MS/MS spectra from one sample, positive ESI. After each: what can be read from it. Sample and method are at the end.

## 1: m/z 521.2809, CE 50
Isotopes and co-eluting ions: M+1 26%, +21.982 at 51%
m/z 69.096 (0.44) | m/z 84.081 (1.00) [C5H10N+] | m/z 120.081 (0.65) [C8H10N+] | m/z 129.102 (0.87) [C6H13N2O+] | m/z 170.907 (0.40) | m/z 195.124 (0.52) [C9H15N4O+] | m/z 216.806 (0.41) | m/z 312.839 (0.48)
ID: [2M+H]+ of C11H20N2O5; a weak lead is Leu-Glu, CC(C)CC(N)C(=O)NC(CCC(=O)O)C(=O)O or something close to it. This ion alone may not settle the call. Confidence 0.70. Observed at 9.0 min.

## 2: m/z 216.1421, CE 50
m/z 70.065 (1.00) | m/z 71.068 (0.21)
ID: Likely H-Pro-Val-OH, CC(C)C(NC(=O)C1CCCN1)C(=O)O or a close isomer (C10H18N2O3, [M+H]+). Likely class: Carboxylic acids and derivatives. What was isolated is the M+1 isotope of that ion. Confidence 0.73. Observed at 9.1 min.

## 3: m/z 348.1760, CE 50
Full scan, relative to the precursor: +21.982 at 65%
m/z 56.049 (0.16) [C3H6N+] | m/z 58.065 (0.08) [C3H8N+] | m/z 60.995 (0.06) | m/z 69.070 (0.11) [C5H9+] | m/z 74.060 (0.57) [C3H8NO+] | m/z 84.044 (0.09) [C4H6NO+] | m/z 86.096 (0.89) [C5H12N+] | m/z 101.071 (0.28) [C4H9N2O+] | m/z 142.123 (0.11) [C8H16NO+] | m/z 187.144 (1.00) [C9H19N2O2+ (C5H7NO5 lost)]
ID: [M+H]+ of C14H25N3O7; a weak lead is Thr-Ile-Asp, CCC(C)C(NC(=O)C(N)C(C)O)C(=O)NC(CC(=O)O)C(=O)O or something close to it. Likely class: Polypeptides. Confidence 0.59. Observed at 9.0 min.
Possible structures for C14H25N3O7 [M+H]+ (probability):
- 0.59 Thr-Ile-Asp, CCC(C)C(NC(=O)C(N)C(C)O)C(=O)NC(CC(=O)O)C(=O)O
- 0.03 Thr-Leu-Asp, CC(C)CC(NC(=O)C(N)C(C)O)C(=O)NC(CC(=O)O)C(=O)O
- 0.38 other

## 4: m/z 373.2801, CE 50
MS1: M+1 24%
m/z 56.049 (0.05) [C3H6N+] | m/z 69.070 (0.05) [C5H9+] | m/z 70.065 (0.06) [C4H8N+] | m/z 72.081 (0.03) | m/z 84.081 (1.00) [C5H10N+] | m/z 86.096 (0.33) [C5H12N+] | m/z 101.107 (0.04) | m/z 129.102 (0.54) [C6H13N2O+] | m/z 147.113 (0.06) [C6H15N2O2+] | m/z 197.164 (0.06) [C11H21N2O+ (C7H16N2O3 lost)] | m/z 260.198 (0.05)
ID: [M+H]+ of C18H36N4O4; a weak lead is Leu-Lys-Leu, CC(C)CC(N)C(=O)NC(CCCCN)C(=O)NC(CC(C)C)C(=O)O or something close to it. Likely class: Polypeptides. Confidence 0.53. Observed at 9.0 min.

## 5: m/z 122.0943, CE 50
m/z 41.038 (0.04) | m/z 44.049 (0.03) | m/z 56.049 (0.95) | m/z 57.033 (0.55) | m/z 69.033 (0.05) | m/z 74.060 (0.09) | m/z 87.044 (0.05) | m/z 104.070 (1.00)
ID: Low-mass fragments fit 56.049 C3H6N+. The spectrum may be mixed. Observed at 9.0 min.

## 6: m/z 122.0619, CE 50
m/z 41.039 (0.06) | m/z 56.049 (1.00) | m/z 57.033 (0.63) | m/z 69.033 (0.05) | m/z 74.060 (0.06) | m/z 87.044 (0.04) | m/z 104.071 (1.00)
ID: Low-mass fragments fit 74.060 C3H8NO+, 56.049 C3H6N+, 41.039 C3H5+. The spectrum may be mixed. Observed at 9.0 min.

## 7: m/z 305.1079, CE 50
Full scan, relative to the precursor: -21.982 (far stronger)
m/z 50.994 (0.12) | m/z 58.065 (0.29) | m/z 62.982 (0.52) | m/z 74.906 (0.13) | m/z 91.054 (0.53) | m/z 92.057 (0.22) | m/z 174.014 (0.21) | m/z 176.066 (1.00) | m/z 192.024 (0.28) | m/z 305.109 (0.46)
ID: Precursor loses C5H7NO3 to 176.066. Low-mass fragments fit 91.054 C7H7+, 58.065 C3H8N+. Commonly read as 91.054 (benzyl or tropylium), though other structures fit. Observed at 9.0 min.

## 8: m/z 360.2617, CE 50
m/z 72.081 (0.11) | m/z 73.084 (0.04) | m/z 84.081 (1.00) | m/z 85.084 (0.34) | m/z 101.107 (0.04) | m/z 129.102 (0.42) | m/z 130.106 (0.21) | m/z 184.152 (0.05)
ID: Low-mass fragments fit 129.102 C6H13N2O+, 84.081 C5H10N+, 72.081 C4H10N+. Commonly read as 84.081 (lysine or pipecolate immonium), though other structures fit. The spectrum may be mixed. Observed at 9.0 min.

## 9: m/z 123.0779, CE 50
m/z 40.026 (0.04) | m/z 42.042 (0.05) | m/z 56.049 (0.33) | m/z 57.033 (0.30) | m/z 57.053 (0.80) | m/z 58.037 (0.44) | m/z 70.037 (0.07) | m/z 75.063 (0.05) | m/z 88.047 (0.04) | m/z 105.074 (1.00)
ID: Low-mass fragments fit 57.033 C3H5O+, 56.049 C3H6N+. The spectrum may be mixed. Observed at 9.0 min.

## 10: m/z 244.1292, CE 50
m/z 70.065 (1.00) [C4H8N+ (C6H10N2O4 lost)] | m/z 71.049 (0.03) | m/z 84.081 (0.04) | m/z 86.096 (0.04) | m/z 98.060 (0.07) [C5H8NO+ (C5H10N2O3 lost)] | m/z 127.087 (0.06) [C6H11N2O+ (C4H7NO3 lost)] | m/z 137.071 (0.03) | m/z 140.070 (0.04) | m/z 141.103 (0.07) [C7H13N2O+ (C3H5NO3 lost)] | m/z 155.082 (0.12) [C7H11N2O2+ (C3H7NO2 lost)] | m/z 157.097 (0.07) [C7H13N2O2+ (C3H5NO2 lost)] | m/z 185.092 (0.24) [C8H13N2O3+ (C2H5NO lost)]
ID: [M+H]+ of C10H17N3O4; a weak lead is Pro-Gln, NC(=O)CCC(NC(=O)C1CCCN1)C(=O)O or something close to it. Likely class: Carboxylic acids and derivatives. Confidence 0.62. The spectrum may be mixed. Observed at 9.0 min.
Possible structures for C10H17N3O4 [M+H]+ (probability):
- 0.62 Pro-Gln, NC(=O)CCC(NC(=O)C1CCCN1)C(=O)O
- 0.38 other

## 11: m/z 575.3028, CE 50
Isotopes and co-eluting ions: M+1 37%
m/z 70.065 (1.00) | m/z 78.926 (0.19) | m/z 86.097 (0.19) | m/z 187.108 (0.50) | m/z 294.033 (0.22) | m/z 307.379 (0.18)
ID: Low-mass fragments fit 86.097 C5H12N+, 70.065 C4H8N+. Commonly read as 86.097 (leucine or isoleucine immonium), 70.065 (proline immonium), though other structures fit. Ranked ion formulas (unconfirmed): C34H44N2O4P+ 0.26. Observed at 9.1 min.

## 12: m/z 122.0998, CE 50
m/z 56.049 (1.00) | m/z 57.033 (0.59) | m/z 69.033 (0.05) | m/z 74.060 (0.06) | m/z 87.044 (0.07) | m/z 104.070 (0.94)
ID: No confident match or formula. The spectrum may be mixed. Observed at 9.1 min.

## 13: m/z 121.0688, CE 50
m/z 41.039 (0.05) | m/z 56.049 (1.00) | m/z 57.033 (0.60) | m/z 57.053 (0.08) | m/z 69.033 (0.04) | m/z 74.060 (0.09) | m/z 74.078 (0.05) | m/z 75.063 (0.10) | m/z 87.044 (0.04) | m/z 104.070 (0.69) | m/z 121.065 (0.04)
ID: Ion C4H10NO3+, likely [M+H]+ of C4H9NO3; structure open. Likely class: Carboxylic acids and derivatives. What was isolated is the M+1 isotope of that ion. Confidence 0.87. Observed at 9.0 min.

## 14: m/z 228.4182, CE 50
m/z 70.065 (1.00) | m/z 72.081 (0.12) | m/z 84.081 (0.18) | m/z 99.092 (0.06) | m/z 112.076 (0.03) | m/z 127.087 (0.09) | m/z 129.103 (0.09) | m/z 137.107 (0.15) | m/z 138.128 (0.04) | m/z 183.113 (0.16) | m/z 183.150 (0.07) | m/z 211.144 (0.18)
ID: Unassigned. The spectrum may be mixed. Observed at 9.1 min.

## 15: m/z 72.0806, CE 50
m/z 55.054 (1.00) [C4H7+ (NH3 lost)] | m/z 57.057 (0.12) | m/z 72.081 (0.94) [C4H10N+ precursor]
ID: Composition C4H10N+; not identified further. Possibly formed in the source. Confidence 1.00. Observed at 9.0 min.

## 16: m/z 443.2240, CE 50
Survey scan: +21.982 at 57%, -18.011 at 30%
m/z 70.065 (1.00) [C4H8N+] | m/z 101.071 (0.14) [C4H9N2O+] | m/z 127.087 (0.22) [C6H11N2O+] | m/z 129.066 (0.11) [C5H9N2O2+] | m/z 155.081 (0.16) [C7H11N2O2+] | m/z 187.108 (0.41) [C8H15N2O3+] | m/z 200.103 (0.04) | m/z 244.130 (0.06) [C10H18N3O4+ (C8H13N3O3 lost)]
ID: Ion C18H31N6O7+, likely [M+H]+ of C18H30N6O7; structure open. Likely class: Polypeptides. Confidence 0.84. Observed at 9.0 min.
Possible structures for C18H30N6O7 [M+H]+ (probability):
- 0.06 CC(N)C(=O)NCC(=O)NC(C)C(=O)NCC(=O)N1CCCC1C(=O)NC(C)C(=O)O (in silico)
- 0.05 CC(NC(=O)C1CCCN1C(=O)CNC(=O)C(C)NC(=O)C(C)NC(=O)CN)C(=O)O (in silico)
- 0.89 other

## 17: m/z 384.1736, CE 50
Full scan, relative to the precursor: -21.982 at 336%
m/z 70.065 (0.48) [C4H8N+] | m/z 84.081 (0.09) [C5H10N+] | m/z 110.071 (0.09) [C5H8N3+] | m/z 125.071 (0.22) [C6H9N2O+] | m/z 142.048 (0.09) [C4H9NNaO3+] | m/z 152.033 (0.13) [C5H7NNaO3+] | m/z 170.043 (0.09) [C5H9NNaO4+] | m/z 209.128 (0.11) [C11H17N2O2+ (C4H10NNaO5 lost)] | m/z 227.064 (0.29) [C7H12N2NaO5+ (C8H15NO2 lost)] | m/z 239.872 (0.07) | m/z 253.081 (0.09) | m/z 271.090 (1.00) [C9H16N2NaO6+ (C6H11NO lost)] | m/z 340.148 (0.28) [C13H23N3NaO6+ (C2H4O lost)] | m/z 380.961 (0.08) | m/z 384.176 (0.49) [C15H27N3NaO7+ precursor]
ID: [M+Na]+ of C15H27N3O7; a weak lead is Thr-Ile-Glu, CCC(C)C(NC(=O)C(N)C(C)O)C(=O)NC(CCC(=O)O)C(=O)O or something close to it. Confidence 0.51. Observed at 9.0 min.

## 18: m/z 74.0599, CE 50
m/z 56.049 (0.66) [C3H6N+ (H2O lost)] | m/z 57.033 (0.34) [C3H5O+ (NH3 lost)] | m/z 74.060 (1.00) [C3H8NO+ precursor]
ID: Ion C3H8NO+, likely [M+H]+ of C3H7NO; structure open. Confidence 0.92. Observed at 9.0 min.
Possible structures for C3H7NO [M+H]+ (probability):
- 0.23 Aminoacetone, CC(=O)CN
- 0.77 other

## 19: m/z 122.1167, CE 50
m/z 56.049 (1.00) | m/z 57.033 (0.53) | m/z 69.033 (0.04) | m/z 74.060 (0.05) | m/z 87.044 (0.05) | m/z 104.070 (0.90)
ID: Unknown. The spectrum may be mixed. Observed at 9.0 min.

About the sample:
Organism: Escherichia coli
Mass spectrometer: Thermo Orbitrap Exploris 240
This injection: strain: clinical isolate; dose: 4x MIC; time: 4 h; material: culture supernatant
Title: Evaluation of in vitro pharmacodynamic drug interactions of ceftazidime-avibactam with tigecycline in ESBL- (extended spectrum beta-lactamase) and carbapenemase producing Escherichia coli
